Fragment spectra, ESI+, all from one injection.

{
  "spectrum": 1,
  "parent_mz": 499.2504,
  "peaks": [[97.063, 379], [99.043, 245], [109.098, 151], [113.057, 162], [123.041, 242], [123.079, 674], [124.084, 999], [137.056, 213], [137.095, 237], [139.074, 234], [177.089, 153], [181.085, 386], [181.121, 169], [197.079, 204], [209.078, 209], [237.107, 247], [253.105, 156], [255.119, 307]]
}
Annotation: Best ion formula, uncertain: C23H40NaO10+. Retention time: 696 s.
Annotated peaks: 253.105 C13H17O5+ | 181.121 C11H17O2+ | 177.089 C11H13O2+ | 139.074 C8H11O2+ | 137.095 C9H13O+ | 113.057 C4H10NaO2+ | 99.043 C5H7O2+ | 97.063 C6H9O+

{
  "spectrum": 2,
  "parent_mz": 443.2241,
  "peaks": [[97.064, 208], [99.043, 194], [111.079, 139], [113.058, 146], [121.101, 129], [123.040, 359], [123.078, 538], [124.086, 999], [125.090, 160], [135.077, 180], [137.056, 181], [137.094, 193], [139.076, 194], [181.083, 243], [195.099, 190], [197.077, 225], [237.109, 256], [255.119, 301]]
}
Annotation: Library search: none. Formula: undetermined. Retention time: 714 s.

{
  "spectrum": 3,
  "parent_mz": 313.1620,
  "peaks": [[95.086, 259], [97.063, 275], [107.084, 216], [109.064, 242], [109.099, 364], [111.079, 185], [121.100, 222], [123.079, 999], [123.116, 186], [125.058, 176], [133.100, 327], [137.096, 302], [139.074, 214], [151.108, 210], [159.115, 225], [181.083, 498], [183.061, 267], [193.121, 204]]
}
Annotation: Best ion formula, uncertain: C14H26NaO6+. This ion alone may not settle the call. Retention time: 676 s.
Annotated peaks: 193.121 C12H17O2+ | 183.061 C7H12NaO4+ | 159.115 C12H15+ | 151.108 C8H16NaO+ | 139.074 C8H11O2+ | 137.096 C9H13O+ | 133.100 C10H13+ | 125.058 C7H9O2+ | 123.116 C9H15+ | 111.079 C7H11O+ | 109.064 C7H9O+ | 107.084 C8H11+ | 97.063 C6H9O+

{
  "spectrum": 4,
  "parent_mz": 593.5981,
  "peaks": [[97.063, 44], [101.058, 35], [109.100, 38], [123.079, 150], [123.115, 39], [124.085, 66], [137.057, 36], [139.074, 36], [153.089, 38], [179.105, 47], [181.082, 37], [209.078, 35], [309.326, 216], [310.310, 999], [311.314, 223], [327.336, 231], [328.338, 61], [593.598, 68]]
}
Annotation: Composition C38H77N2O2+; not identified further. This scan alone may not settle the call. Retention time: 683 s.

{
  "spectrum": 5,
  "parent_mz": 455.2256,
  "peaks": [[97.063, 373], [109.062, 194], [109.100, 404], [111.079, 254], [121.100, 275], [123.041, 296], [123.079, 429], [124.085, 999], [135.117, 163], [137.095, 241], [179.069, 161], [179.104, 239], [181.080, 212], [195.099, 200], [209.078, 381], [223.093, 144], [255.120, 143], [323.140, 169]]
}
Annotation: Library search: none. Formula: undetermined. Low-mass fragments fit 137.095 C9H13O+, 124.085 C6H10N3+, 109.100 C8H13+. Retention time: 698 s.

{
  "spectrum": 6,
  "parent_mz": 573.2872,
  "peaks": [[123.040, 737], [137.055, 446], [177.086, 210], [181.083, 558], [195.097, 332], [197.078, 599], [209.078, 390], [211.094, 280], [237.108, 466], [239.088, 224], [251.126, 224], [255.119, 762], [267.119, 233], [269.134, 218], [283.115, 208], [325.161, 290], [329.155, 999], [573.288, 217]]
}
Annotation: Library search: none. Candidate ion formulas, none certain: C26H46NaO12+, score 0.25. Retention time: 738 s.

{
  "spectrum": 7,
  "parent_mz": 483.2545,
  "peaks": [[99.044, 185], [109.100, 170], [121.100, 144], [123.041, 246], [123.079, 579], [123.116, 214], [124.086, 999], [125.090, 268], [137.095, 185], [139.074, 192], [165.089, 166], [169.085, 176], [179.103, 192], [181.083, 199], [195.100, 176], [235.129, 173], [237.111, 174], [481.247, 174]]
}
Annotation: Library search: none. Formula: undetermined. Low-mass fragments fit 124.086 C6H10N3+, 123.116 C9H15+, 109.100 C8H13+, 99.044 C5H7O2+. Retention time: 711 s.

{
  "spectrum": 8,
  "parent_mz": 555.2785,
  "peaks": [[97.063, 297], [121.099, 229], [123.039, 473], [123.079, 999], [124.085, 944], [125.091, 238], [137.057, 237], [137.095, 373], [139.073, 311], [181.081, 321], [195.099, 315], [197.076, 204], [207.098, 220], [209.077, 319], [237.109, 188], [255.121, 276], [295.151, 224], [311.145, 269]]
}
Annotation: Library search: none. Formula: undetermined. Low-mass fragments fit 137.095 C9H13O+, 124.085 C6H10N3+. Retention time: 687 s.

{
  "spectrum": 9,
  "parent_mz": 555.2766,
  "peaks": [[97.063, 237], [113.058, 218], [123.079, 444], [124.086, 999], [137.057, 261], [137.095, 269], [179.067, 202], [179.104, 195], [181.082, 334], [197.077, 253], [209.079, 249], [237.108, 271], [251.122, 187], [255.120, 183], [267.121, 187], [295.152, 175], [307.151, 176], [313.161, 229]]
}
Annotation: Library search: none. Formula: undetermined. Retention time: 712 s.

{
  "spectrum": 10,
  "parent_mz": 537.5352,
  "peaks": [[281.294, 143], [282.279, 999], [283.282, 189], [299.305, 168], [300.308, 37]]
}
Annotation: Best ion formula, uncertain: C34H69N2O2+. This scan alone may not settle the call. Retention time: 709 s.

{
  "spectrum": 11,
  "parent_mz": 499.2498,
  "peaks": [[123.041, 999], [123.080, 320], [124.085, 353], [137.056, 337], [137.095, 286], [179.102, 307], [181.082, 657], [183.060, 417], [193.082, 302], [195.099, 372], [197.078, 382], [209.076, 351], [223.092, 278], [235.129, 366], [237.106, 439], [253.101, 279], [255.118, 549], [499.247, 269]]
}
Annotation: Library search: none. Candidate ion formulas, none certain: C23H40NaO10+, score 0.10. Low-mass fragments fit 137.095 C9H13O+, 124.085 C6H10N3+. Retention time: 730 s.

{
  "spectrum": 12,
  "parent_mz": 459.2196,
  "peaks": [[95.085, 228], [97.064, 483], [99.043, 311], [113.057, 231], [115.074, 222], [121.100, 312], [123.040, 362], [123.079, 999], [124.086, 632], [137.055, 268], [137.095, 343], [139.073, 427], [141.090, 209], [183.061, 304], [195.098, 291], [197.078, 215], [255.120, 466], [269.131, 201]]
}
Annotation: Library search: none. Formula: undetermined. Low-mass fragments fit 141.090 C8H13O2+, 137.095 C9H13O+, 95.085 C7H11+. Retention time: 698 s.

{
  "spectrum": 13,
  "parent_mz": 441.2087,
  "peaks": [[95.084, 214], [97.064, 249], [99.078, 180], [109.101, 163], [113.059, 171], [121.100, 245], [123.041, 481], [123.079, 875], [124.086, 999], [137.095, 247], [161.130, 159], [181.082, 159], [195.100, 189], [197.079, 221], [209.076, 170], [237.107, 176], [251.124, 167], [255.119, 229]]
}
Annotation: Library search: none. Formula: undetermined. Low-mass fragments fit 161.130 C12H17+, 124.086 C6H10N3+, 113.059 C6H9O2+, 109.101 C8H13+, 97.064 C6H9O+, 95.084 C7H11+. Retention time: 692 s.

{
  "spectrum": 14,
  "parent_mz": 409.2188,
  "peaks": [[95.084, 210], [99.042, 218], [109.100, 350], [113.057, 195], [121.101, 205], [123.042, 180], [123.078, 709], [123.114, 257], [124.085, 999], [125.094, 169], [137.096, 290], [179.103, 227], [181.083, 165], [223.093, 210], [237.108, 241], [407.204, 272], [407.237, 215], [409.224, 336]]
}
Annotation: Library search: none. Formula: undetermined. Low-mass fragments fit 137.096 C9H13O+, 124.085 C6H10N3+, 109.100 C8H13+. Retention time: 681 s.

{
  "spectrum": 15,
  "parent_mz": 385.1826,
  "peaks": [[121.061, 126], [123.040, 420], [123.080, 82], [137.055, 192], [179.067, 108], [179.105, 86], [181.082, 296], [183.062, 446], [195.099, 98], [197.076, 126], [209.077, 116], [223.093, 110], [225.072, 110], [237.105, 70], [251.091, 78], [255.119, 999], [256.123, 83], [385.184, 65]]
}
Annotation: Best ion formula, uncertain: C17H30NaO8+. Retention time: 740 s.
Annotated peaks: 385.184 precursor | 225.072 C9H14NaO5+ | 223.093 C10H16NaO4+ | 183.062 C7H12NaO4+ | 179.105 C11H15O2+ | 121.061 C6H10NaO+

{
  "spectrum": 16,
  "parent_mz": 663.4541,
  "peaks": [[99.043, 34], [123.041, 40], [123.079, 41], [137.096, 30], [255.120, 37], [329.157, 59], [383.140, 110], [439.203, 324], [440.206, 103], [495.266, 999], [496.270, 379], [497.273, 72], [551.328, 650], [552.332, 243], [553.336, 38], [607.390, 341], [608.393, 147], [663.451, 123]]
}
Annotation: Composition C42H64O4P+; not identified further. Retention time: 691 s.

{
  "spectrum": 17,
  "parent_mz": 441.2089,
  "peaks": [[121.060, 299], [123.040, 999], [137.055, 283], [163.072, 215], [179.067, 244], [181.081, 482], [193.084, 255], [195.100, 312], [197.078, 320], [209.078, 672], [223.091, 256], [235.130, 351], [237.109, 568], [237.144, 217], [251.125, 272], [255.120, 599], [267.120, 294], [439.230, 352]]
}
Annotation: Likely formula C20H34O9 ([M+Na]+, ion C20H34NaO9+). This scan alone may not settle the call. Retention time: 744 s.
Annotated peaks: 267.120 C14H19O5+ | 251.125 C14H19O4+ | 237.144 C12H22NaO3+ | 235.130 C14H19O3+ | 193.084 C11H13O3+ | 179.067 C8H12NaO3+ | 163.072 C8H12NaO2+

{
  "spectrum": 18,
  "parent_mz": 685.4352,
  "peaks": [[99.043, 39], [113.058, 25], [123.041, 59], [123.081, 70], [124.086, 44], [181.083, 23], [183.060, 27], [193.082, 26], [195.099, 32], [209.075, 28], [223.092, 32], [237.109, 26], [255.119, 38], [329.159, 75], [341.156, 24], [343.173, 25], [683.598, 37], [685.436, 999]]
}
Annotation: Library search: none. Formula: undetermined. Retention time: 693 s.

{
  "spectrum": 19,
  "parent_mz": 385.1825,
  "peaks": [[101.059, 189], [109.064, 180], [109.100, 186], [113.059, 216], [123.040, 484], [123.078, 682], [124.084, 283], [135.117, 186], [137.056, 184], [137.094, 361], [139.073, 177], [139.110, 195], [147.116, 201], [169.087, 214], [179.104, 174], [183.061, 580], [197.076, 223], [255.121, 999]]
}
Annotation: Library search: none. Formula: undetermined. Low-mass fragments fit 147.116 C11H15+, 135.117 C10H15+, 113.059 C6H9O2+, 109.100 C8H13+, 109.064 C7H9O+, 101.059 C5H9O2+. Retention time: 688 s.

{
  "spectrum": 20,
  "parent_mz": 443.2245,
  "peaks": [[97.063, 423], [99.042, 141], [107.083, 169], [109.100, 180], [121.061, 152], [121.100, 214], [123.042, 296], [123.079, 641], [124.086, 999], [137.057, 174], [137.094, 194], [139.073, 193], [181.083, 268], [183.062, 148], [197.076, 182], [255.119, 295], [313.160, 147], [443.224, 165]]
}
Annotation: Best ion formula, uncertain: C20H36NaO9+. This ion alone may not settle the call. Retention time: 689 s.
Annotated peaks: 443.224 precursor | 183.062 C7H12NaO4+ | 139.073 C8H11O2+ | 137.094 C9H13O+ | 121.061 C6H10NaO+ | 109.100 C8H13+ | 99.042 C5H7O2+ | 97.063 C6H9O+

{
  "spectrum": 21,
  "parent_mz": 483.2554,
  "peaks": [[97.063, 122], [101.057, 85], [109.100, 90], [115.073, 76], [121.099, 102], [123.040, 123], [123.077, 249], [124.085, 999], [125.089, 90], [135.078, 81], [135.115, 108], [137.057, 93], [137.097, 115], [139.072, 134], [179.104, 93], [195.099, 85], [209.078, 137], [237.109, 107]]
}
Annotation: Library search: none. Formula: undetermined. Low-mass fragments fit 135.115 C10H15+, 109.100 C8H13+. Retention time: 680 s.

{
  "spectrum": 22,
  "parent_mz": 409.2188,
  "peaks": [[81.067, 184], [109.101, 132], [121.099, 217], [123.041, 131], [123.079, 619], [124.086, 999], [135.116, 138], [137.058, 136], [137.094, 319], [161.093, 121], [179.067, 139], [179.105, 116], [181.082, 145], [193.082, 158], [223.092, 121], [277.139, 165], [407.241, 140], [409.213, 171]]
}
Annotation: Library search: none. Formula: undetermined. Low-mass fragments fit 135.116 C10H15+, 109.101 C8H13+. Retention time: 715 s.

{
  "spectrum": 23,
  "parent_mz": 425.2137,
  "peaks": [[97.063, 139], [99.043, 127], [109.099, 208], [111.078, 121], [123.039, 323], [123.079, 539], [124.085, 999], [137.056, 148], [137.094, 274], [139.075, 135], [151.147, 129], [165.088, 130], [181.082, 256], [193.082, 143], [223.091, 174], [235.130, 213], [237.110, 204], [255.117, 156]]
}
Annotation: Likely formula C20H34O8 ([M+Na]+, ion C20H34NaO8+). This scan alone may not settle the call. Retention time: 707 s.
Annotated peaks: 235.130 C14H19O3+ | 223.091 C10H16NaO4+ | 193.082 C9H14NaO3+ | 151.147 C11H19+ | 139.075 C8H11O2+ | 137.094 C9H13O+ | 111.078 C5H12NaO+ | 99.043 C5H7O2+ | 97.063 C6H9O+

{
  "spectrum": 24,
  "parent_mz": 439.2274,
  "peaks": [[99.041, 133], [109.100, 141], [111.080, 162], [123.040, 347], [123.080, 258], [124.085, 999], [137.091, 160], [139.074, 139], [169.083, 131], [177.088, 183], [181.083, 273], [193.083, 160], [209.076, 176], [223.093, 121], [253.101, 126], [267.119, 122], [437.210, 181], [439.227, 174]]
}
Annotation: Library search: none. Formula: undetermined. Low-mass fragments fit 124.085 C6H10N3+, 111.080 C7H11O+, 109.100 C8H13+. Retention time: 723 s.

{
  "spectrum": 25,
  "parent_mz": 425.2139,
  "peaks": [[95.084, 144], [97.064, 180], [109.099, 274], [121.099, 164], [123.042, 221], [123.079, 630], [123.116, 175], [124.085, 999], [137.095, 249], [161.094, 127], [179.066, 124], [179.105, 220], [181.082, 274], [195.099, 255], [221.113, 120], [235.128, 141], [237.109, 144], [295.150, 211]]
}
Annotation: Likely formula C20H34O8 ([M+Na]+, ion C20H34NaO8+). This scan alone may not settle the call. Retention time: 675 s.
Annotated peaks: 235.128 C12H20NaO3+ | 221.113 C11H18NaO3+ | 179.105 C11H15O2+ | 179.066 C8H12NaO3+ | 161.094 C11H13O+ | 137.095 C9H13O+ | 123.116 C9H15+ | 97.064 C6H9O+ | 95.084 C7H11+

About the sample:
Source given for the study: Homo sapiens
Acquired on: maXis
Preparation in this study: Ethanol extraction of food, fecal and plasma samples; C18 reversed-phase UHPLC, positive polarity, Bruker maXis Impact qTOF LC-MS/MS.
This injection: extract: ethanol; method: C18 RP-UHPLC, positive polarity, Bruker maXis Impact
Study: CIAO C18-LC-MS/MS Positive Polarity
Accession: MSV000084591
